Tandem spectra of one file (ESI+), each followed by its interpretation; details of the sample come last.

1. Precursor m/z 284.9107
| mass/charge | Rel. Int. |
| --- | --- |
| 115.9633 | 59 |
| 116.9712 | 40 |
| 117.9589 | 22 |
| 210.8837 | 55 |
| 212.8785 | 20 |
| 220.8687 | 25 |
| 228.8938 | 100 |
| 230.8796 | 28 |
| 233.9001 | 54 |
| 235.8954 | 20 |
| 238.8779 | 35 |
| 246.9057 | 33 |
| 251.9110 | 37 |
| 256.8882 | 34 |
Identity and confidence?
Reads as inorganic or metal-containing ion. Elutes at 11.8 min.

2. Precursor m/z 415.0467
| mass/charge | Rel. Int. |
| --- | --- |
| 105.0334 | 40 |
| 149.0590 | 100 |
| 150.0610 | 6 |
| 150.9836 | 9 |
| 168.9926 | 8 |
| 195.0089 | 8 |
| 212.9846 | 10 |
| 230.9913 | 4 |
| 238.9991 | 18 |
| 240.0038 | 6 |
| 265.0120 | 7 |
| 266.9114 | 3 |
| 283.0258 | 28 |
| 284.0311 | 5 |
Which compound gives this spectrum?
No confident match or formula. Elutes at 12.4 min.

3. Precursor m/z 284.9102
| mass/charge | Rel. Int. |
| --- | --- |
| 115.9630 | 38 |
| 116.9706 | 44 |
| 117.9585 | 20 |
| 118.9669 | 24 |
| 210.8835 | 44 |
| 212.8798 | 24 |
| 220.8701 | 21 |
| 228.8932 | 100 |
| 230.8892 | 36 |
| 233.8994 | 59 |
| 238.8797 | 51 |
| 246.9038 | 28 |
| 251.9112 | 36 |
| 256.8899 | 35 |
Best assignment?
Reads as inorganic or metal-containing ion. Elutes at 11.8 min.

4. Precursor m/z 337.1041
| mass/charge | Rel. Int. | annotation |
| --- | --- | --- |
| 105.0333 | 11 | C7H5O+ benzoyl |
| 131.0016 | 6 |  |
| 146.9715 | 4 |  |
| 149.0110 | 5 |  |
| 150.0651 | 4 |  |
| 209.0247 | 4 |  |
| 215.0224 | 4 |  |
| 337.1044 | 100 | precursor |
What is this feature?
[M+Na]+ of C18H18O5, probably Diethylene glycol dibenzoate, O=C(OCCOCCOC(=O)c1ccccc1)c1ccccc1. This scan alone may not settle the call. Elutes at 12.4 min.
Chance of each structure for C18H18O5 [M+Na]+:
  Diethylene glycol dibenzoate, O=C(OCCOCCOC(=O)c1ccccc1)c1ccccc1 0.78
  none of these 0.22

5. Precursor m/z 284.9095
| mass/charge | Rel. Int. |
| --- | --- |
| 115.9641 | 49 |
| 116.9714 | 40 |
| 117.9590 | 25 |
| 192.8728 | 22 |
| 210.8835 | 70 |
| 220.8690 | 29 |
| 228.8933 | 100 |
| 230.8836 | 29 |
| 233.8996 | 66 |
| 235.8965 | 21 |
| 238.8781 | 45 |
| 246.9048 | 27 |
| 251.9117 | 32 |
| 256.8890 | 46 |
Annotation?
Reads as inorganic or metal-containing ion. Elutes at 11.9 min.

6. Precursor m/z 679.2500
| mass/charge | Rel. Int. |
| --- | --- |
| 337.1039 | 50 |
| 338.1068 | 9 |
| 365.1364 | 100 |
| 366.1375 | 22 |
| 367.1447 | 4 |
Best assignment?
Tentative formulas, best first: C29H43O18+ (100% of fragment height). Elutes at 12.0 min.

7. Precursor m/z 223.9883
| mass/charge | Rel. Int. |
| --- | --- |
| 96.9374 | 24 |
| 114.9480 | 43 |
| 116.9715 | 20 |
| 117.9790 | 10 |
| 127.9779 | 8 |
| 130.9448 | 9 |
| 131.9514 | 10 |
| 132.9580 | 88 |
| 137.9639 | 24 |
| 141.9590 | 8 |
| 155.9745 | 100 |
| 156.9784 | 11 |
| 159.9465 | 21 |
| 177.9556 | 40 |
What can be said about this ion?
Reads as inorganic or metal-containing ion. Elutes at 12.2 min.

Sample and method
Organism: Homo sapiens
Acquired on: maXis
Study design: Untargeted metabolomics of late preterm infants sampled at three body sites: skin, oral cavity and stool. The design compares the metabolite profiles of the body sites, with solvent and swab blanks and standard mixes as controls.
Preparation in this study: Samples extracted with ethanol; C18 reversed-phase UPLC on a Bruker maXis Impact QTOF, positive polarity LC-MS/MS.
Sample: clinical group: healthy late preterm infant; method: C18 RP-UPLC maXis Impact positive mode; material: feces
